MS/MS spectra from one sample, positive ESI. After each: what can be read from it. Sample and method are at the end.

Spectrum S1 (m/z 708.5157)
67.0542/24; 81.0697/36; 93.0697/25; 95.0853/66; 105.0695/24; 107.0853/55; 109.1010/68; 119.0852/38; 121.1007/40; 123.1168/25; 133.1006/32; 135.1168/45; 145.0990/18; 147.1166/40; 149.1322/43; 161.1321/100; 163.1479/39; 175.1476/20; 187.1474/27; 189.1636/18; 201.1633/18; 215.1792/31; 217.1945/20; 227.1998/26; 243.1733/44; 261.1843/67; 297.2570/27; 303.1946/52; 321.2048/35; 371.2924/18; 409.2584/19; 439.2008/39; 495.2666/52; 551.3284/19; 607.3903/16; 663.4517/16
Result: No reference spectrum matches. Tentative formulas, best first: C37H75NO9P+ 0.70. If right, neutral C37H74NO9P, [M+H]+. If C37H75NO9P+: main product ions: 371.2924 C25H39O2+, 321.2048 C19H29O4+, 303.1946 C19H27O3+, 297.2570 C22H33+, 261.1843 C17H25O2+, 243.1733 C17H23O+, 227.1998 C14H27O2+, 217.1945 C16H25+, 215.1792 C16H23+, 201.1633 C15H21+, 189.1636 C14H21+, 187.1474 C14H19+, 175.1476 C13H19+, 163.1479 C12H19+, 161.1321 C12H17+, 149.1322 C11H17+, 147.1166 C11H15+, 135.1168 C10H15+, 133.1006 C10H13+, 123.1168 C9H15+, 121.1007 C9H13+, 119.0852 C9H11+, 109.1010 C8H13+, 107.0853 C8H11+, 105.0695 C8H9+, 95.0853 C7H11+, 93.0697 C7H9+, 81.0697 C6H9+, 67.0542 C5H7+. Retention time: 10.1 min.

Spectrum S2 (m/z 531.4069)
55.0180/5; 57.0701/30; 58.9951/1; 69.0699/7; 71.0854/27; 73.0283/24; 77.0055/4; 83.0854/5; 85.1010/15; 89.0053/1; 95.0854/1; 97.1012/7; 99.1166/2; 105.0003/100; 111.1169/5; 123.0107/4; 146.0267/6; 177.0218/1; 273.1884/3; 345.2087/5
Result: [M+H]+ of C30H58O5S; probably CCCCCCCCCCCCOC(=O)CCSCCC(=O)OCCCCCCC(O)CCCCC or a near isomer. Likely class: Carboxylic acids and derivatives. Estimated probability 0.87. Retention time: 10.1 min.
Annotated peaks: 345.2087: C18H33O4S+; 111.1169: C8H15+; 105.0003: C3H5O2S+; 97.1012: C7H13+; 85.1010: C6H13+; 83.0854: C6H11+; 77.0055: C2H5OS+; 73.0283: C3H5O2+; 71.0854: C5H11+; 69.0699: C5H9+; 57.0701: C4H9+; 55.0180: C3H3O+
Structure candidates for C30H58O5S [M+H]+, most likely first: Didodecyl 3,3'-sulphinylbispropionate, CCCCCCCCCCCCOC(=O)CC[S+]([O-])CCC(=O)OCCCCCCCCCCCC: 30%; CCCCCCCCCCCCOC(=O)CCSCCC(=O)OCCCCCCC(O)CCCCC: 5%; CCCCCCCCCCCCOC(=O)CCSCC(O)C(=O)OCCCCCCCCCCCC: 4%; CC(C)CCCCCCCCCOC(=O)CC[S+]([O-])CCC(=O)OCCCCCCCCCC(C)C (in silico): 3%; CCCCCCCCCCCCOC(=O)CCSCCC(=O)OCCCCCCCCCCCCO (in silico): 3%; something else: 55%

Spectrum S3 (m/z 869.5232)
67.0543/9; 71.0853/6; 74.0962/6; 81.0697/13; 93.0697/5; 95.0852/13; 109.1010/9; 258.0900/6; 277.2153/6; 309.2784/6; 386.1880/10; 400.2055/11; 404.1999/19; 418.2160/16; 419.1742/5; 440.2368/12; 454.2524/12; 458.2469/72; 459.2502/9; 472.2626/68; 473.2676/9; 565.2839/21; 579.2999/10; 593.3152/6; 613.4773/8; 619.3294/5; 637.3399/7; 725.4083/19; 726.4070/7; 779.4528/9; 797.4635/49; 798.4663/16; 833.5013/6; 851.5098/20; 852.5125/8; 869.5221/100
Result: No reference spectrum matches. No confident formula. Fragments with one fitting formula: 109.1010 C8H13+, 95.0852 C7H11+, 93.0697 C7H9+, 81.0697 C6H9+, 74.0962 C4H12N+, 71.0853 C5H11+, 67.0543 C5H7+. Retention time: 10.1 min.

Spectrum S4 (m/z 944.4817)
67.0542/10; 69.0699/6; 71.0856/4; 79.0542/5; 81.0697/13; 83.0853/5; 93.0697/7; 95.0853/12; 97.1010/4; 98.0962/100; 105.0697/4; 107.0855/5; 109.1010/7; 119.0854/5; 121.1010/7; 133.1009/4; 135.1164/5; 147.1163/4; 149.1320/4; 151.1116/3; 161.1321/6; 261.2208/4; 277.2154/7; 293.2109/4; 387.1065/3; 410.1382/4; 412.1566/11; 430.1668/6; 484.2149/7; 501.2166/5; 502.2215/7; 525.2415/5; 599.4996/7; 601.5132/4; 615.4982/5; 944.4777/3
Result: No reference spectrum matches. No confident formula. Fragments with one fitting formula: 161.1321 C12H17+, 135.1164 C10H15+, 121.1010 C9H13+, 109.1010 C8H13+, 107.0855 C8H11+, 98.0962 C6H12N+, 95.0853 C7H11+, 93.0697 C7H9+, 83.0853 C6H11+, 81.0697 C6H9+, 69.0699 C5H9+, 67.0542 C5H7+. Retention time: 10.1 min.

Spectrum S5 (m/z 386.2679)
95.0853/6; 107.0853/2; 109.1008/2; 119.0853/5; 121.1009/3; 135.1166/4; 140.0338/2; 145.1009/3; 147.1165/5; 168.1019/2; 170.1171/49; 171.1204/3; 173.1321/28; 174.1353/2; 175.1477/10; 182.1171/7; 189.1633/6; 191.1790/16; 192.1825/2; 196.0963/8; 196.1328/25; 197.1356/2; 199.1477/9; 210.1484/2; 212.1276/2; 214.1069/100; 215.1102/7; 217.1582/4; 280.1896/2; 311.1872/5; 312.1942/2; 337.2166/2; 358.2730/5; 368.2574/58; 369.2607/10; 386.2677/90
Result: C24H36NO3+; most likely C24H35NO3 as [M+H]+. No structure assigned. Estimated probability 0.92. Retention time: 10.1 min.
Annotated peaks: 386.2677: precursor; 368.2574: C24H34NO2+ (H2O lost); 358.2730: C23H36NO2+ (CO lost); 217.1582: C15H21O+; 199.1477: C15H19+; 196.1328: C11H18NO2+; 196.0963: C10H14NO3+; 191.1790: C14H23+; 189.1633: C14H21+; 182.1171: C10H16NO2+; 175.1477: C13H19+; 173.1321: C13H17+; 170.1171: C9H16NO2+; 147.1165: C11H15+; 119.0853: C9H11+; 95.0853: C7H11+

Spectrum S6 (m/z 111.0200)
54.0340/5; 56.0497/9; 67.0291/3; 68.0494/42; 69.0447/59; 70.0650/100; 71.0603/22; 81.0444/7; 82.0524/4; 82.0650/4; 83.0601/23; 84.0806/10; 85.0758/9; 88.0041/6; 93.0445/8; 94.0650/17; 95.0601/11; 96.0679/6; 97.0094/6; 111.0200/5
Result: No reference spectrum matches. No confident formula. Retention time: 10.1 min.

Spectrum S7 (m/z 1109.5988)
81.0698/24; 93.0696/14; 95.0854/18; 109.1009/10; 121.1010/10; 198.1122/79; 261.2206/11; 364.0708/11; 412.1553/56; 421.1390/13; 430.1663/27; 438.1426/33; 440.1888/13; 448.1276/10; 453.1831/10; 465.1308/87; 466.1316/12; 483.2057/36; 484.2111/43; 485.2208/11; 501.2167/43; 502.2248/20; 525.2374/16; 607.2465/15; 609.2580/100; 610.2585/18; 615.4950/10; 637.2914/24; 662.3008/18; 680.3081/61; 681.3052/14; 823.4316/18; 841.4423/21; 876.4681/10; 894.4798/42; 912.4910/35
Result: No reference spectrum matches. No confident formula. Fragments with one fitting formula: 121.1010 C9H13+, 109.1009 C8H13+, 95.0854 C7H11+, 93.0696 C7H9+, 81.0698 C6H9+. Retention time: 10.2 min.

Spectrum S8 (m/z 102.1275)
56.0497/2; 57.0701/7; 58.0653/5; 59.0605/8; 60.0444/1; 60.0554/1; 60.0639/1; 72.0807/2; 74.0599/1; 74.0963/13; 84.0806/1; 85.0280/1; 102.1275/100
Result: Tentatively Triethylamine, CCN(CC)CC (C6H15N, [M+H]+). Likely class: Organonitrogen compounds. Estimated probability 0.61. Retention time: 10.2 min.
Annotated peaks: 102.1275: precursor; 74.0963: C4H12N+ (C2H4 lost); 72.0807: C4H10N+ (C2H6 lost); 58.0653: C3H8N+ (C3H8 lost); 57.0701: C4H9+ (C2H7N lost)
Structure candidates for C6H15N [M+H]+, most likely first: Triethylamine, CCN(CC)CC: 61%; N,N-dimethylbutylamine, CCCCN(C)C: 4%; hexylamine, CCCCCCN: 3%; something else: 32%

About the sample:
Organism: Alternaria
Mass spectrometer: Q Exactive
This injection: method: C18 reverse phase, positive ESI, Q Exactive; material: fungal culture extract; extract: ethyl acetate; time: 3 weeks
Project: Chemical and Genetic Fungal Diversity
MassIVE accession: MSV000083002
